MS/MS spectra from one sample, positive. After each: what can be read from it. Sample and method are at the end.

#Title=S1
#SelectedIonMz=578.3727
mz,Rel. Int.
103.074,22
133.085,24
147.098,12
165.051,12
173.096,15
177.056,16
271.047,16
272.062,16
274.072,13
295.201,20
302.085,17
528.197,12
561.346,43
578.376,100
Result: Best ion formula, uncertain: C25H56NO13+. Retention time: 2.8 min.

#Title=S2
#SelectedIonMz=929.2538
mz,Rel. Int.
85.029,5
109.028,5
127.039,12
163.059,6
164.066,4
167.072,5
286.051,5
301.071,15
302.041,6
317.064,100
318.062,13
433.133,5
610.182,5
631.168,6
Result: Ion C40H49O25+, likely [M+H-2H2O]+ of C40H52O27; structure open. Likely class: Flavonoids. Retention time: 2.8 min.
Assigned peaks: 85.029: C4H5O2+; 109.028: C6H5O2+; 127.039: C6H7O3+; 163.059: C6H11O5+; 301.071: C16H13O6+; 317.064: C16H13O7+; 433.133: C18H25O12+

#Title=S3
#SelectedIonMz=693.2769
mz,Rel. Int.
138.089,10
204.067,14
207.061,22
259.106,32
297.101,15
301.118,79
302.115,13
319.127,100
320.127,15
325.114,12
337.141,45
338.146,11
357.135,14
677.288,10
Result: Ion C35H41N4O11+, likely [M+H]+ of C35H40N4O11; structure open. This scan alone may not settle the call. Retention time: 2.8 min.
Assigned peaks: 207.061: C6H11N2O6+; 259.106: C14H15N2O3+

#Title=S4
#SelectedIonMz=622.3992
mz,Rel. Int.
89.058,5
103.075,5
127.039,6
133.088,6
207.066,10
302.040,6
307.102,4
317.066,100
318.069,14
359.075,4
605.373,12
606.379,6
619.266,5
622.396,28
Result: Best ion formula, uncertain: C27H60NO14+. Retention time: 2.9 min.

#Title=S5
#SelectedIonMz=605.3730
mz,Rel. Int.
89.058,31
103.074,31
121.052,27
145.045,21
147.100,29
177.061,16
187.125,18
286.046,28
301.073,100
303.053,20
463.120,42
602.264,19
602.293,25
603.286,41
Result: Best ion formula, uncertain: C27H57O14+. This scan alone may not settle the call. Retention time: 2.9 min.

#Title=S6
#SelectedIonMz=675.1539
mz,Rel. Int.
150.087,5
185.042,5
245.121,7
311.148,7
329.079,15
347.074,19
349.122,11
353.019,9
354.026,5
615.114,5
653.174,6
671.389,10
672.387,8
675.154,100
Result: Best ion formula, uncertain: C29H32NaO17+. Retention time: 2.9 min.
Assigned peaks: 185.042: C6H10NaO5+; 675.154: C29H32NaO17+ precursor

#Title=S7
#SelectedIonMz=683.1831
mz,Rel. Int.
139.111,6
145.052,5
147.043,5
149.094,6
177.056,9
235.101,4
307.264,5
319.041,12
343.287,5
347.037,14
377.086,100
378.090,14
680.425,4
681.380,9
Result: Ion C30H35O18+, likely [M+H]+ of C30H34O18; structure open. Retention time: 3.0 min.
Assigned peaks: 139.111: C9H15O+; 147.043: C9H7O2+; 319.041: C15H11O8+; 347.037: C16H11O9+; 377.086: C18H17O9+

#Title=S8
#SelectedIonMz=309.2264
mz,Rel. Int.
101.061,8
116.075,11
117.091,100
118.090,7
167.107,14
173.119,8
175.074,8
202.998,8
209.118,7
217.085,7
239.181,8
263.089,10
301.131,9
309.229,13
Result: Ion C15H33O6+, likely [M+H]+ of C15H32O6; structure open. This scan alone may not settle the call. Retention time: 3.0 min.
Candidates for C15H32O6 [M+H]+, with the chance of each: PPG (5), CC(O)COC(C)COC(C)COC(C)COC(C)CO (22%); CC(O)COC(C)COCC(C)OCC(C)OCC(C)O (3%); not listed (75%)
Assigned peaks: 117.091: C6H13O2+; 167.107: C10H15O2+; 309.229: C15H33O6+ precursor

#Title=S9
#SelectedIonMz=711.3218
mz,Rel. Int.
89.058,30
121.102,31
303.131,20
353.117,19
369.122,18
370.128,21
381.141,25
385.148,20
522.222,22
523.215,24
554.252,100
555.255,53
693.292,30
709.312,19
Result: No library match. No formula scored well. Small ions: 121.102 C9H13+, 89.058 C4H9O2+. Commonly read as 89.058 (polyethylene glycol unit), though other structures fit. Retention time: 3.0 min.

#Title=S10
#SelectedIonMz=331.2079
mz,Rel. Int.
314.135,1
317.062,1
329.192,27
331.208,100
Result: Best ion formula, uncertain: C15H32NaO6+. This ion alone may not settle the call. Retention time: 3.0 min.

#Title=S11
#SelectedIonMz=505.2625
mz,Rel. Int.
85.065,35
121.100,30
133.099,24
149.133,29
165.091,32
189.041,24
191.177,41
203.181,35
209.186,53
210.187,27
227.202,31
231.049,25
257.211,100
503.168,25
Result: Best ion formula, uncertain: C24H41O11+. This scan alone may not settle the call. Retention time: 3.0 min.

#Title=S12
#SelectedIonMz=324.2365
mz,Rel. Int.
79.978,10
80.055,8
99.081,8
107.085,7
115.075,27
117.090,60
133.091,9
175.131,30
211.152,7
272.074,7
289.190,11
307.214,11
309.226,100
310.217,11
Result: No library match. Formula candidates: C15H34NO6+ (score 0.56, explains 47%). Top candidate: [M+NH4]+ of C15H30O6. Assuming C15H34NO6+: fragment formulas: 175.131 C9H19O3+, 117.090 C6H13O2+, 115.075 C6H11O2+, 107.085 C8H11+, 99.081 C6H11O+. Retention time: 3.0 min.

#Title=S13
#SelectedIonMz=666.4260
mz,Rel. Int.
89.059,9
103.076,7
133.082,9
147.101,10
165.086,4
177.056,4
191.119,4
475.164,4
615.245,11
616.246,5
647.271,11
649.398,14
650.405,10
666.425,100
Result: Best ion formula, uncertain: C29H64NO15+. This scan alone may not settle the call. Retention time: 3.0 min.

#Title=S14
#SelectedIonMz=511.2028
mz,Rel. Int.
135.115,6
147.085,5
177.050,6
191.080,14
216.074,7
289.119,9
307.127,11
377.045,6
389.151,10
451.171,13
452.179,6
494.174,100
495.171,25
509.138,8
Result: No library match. Formula candidates: C22H31N4O10+ (score 0.41, explains 84%); C25H30F3N2O6+ (score 0.22, explains 91%); C23H29F2N4O7+ (score 0.15, explains 91%). Neutral losses: NH3 to 494.174. Retention time: 3.0 min.

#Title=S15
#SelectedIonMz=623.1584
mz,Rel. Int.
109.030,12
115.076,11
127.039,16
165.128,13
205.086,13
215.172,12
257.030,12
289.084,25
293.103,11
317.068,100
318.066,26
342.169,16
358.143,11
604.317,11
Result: Composition C28H31O16+; not identified further. This scan alone may not settle the call. Retention time: 3.0 min.
Assigned peaks: 115.076: C6H11O2+; 127.039: C6H7O3+; 205.086: C12H13O3+; 257.030: C10H9O8+; 289.084: C19H13O3+; 293.103: C15H17O6+; 317.068: C9H17O12+

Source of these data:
Organism: Citrus sinensis
MS platform: maXis 4G
Study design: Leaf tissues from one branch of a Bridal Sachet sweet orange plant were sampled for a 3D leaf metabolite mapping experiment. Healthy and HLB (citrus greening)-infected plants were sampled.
Run details: extract: ethanol (100%); material: leaf
Title: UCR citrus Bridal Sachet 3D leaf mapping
